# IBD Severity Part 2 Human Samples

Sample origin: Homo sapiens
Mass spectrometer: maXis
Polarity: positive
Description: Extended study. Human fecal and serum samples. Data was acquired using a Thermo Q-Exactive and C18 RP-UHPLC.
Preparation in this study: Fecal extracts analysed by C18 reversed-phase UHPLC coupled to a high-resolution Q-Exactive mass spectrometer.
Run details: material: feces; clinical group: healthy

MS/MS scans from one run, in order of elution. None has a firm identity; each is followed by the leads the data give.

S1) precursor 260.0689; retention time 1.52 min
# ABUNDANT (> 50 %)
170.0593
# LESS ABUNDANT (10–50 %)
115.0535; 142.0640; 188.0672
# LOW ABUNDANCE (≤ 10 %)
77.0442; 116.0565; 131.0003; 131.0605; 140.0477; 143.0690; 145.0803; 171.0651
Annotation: Tentative composition C12H10N3O4+. (p = 0.76).
Annotated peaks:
- 170.0593 C11H8NO+ (CH2N2O3 lost)
- 142.0640 C10H8N+ (C2H2N2O4 lost)
- 131.0605 C8H7N2+ (C4H3NO4 lost)
- 115.0535 C9H7+ (C3H3N3O4 lost)

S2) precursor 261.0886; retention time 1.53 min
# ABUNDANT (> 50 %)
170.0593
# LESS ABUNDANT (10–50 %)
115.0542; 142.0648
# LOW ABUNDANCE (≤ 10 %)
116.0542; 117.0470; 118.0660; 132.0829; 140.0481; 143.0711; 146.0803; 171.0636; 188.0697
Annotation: [M+H]+ of C13H12N2O4; best candidate, uncertain: O=C(O)C1Cc2c([nH]c3ccccc23)C(C(=O)O)N1. (p = 0.57).
Annotated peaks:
- 188.0697 C11H10NO2+ (C2H3NO2 lost)
- 170.0593 C11H8NO+ (C2H5NO3 lost)
- 142.0648 C10H8N+ (C3H5NO4 lost)
- 140.0481 C10H6N+ (C3H7NO4 lost)
- 115.0542 C9H7+ (C4H6N2O4 lost)
Ranked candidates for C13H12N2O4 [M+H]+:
- O=C(O)C1Cc2c([nH]c3ccccc23)C(C(=O)O)N1: 57%
- not listed: 43%

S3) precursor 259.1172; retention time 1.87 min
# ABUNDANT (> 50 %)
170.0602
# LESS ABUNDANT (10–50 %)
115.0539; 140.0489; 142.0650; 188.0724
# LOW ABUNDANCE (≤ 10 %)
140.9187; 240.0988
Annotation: By mass alone: 142.0650 C10H8N+. No confident formula. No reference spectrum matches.
